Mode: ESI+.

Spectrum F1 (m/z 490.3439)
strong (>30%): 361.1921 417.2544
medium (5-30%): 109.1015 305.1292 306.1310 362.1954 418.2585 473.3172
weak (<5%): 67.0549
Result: Tentative composition C29H49NO3P+. Observed at 8.8 min.

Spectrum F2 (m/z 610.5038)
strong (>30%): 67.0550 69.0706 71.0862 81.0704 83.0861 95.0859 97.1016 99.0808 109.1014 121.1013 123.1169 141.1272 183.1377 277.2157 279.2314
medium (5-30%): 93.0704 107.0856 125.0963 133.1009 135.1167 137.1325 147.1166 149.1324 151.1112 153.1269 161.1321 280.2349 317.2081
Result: Likely formula C36H64O6 ([M+NH4]+, ion C36H68NO6+). A better scan would help confirm this. Observed at 8.6 min.

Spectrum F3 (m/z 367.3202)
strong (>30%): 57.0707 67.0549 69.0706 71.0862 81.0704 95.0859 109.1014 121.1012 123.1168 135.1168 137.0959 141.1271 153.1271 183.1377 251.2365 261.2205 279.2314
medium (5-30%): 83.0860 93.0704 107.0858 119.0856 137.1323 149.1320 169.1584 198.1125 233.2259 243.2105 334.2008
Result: Likely formula C23H42O3 ([M+H]+, ion C23H43O3+). Observed at 8.7 min.

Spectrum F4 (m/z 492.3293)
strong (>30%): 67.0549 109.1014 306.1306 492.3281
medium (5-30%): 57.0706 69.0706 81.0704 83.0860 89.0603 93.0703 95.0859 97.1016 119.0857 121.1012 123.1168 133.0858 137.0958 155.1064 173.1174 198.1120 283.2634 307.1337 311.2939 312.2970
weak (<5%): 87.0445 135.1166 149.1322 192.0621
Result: By mass alone: 109.1014 C8H13+, 95.0859 C7H11+, 89.0603 C4H9O2+, 83.0860 C6H11+, 81.0704 C6H9+. Formula: undetermined. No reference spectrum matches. Observed at 8.8 min.

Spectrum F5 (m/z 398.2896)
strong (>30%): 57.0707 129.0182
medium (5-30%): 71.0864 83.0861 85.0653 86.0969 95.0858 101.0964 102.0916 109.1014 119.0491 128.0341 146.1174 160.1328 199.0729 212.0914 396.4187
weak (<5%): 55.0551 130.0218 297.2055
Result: Tentative composition C22H40NO5+. Observed at 8.9 min.

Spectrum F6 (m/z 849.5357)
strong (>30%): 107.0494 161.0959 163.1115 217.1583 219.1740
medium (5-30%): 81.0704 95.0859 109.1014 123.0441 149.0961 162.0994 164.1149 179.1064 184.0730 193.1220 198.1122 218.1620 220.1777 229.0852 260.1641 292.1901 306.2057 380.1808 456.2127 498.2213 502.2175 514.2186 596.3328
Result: By mass alone: 149.0961 C10H13O+, 123.0441 C7H7O2+, 107.0494 C7H7O+, 95.0859 C7H11+, 81.0704 C6H9+. Formula: undetermined. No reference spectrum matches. Observed at 8.6 min.

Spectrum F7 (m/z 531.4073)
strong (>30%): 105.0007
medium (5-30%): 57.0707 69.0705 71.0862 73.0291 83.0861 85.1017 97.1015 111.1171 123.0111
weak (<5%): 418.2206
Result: [M+H]+ of C30H58O5S; probably CCCCCCCCCCCCOC(=O)CCSCCC(=O)OCCCCCCC(O)CCCCC or a near isomer. Likely class: Carboxylic acids and derivatives. Observed at 8.6 min.
Structure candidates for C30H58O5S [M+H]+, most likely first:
Didodecyl 3,3'-sulphinylbispropionate, CCCCCCCCCCCCOC(=O)CC[S+]([O-])CCC(=O)OCCCCCCCCCCCC: 0.30
CCCCCCCCCCCCOC(=O)CCSCCC(=O)OCCCCCCC(O)CCCCC: 0.05
CCCCCCCCCCCCOC(=O)CCSCC(O)C(=O)OCCCCCCCCCCCC: 0.04
CC(C)CCCCCCCCCOC(=O)CC[S+]([O-])CCC(=O)OCCCCCCCCCC(C)C (in silico): 0.03
CCCCCCCCCCCCOC(=O)CCSCCC(=O)OCCCCCCCCCCCCO (in silico): 0.03
none of these: 0.55

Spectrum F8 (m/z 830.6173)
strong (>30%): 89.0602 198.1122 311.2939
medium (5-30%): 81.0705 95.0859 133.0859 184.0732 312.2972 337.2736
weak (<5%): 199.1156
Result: The ion is C42H88NO14+. Observed at 8.8 min.

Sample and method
The study covers: Alternaria sp. CIGOM4, Penicillium echinulatum CONTIG4, Biatriospora sp. CIGOM2, Penicillium sp. CIGOM10
Acquired on: Q Exactive Plus
Study design: Fungal strains from deep-sea sediments of the Gulf of Mexico were grown on rice medium under different temperature and light conditions (OSMAC) to explore chemical diversity and antimicrobial potential. Extracts were profiled by LC-MS/MS and molecular networking.
Material: fungal solid rice culture extract
Extract: methanol-chloroform 1:1, defatted with hexane
Project: SELECTED DEEP SEA SEDIMENT FUNGI CIGOM 20211012
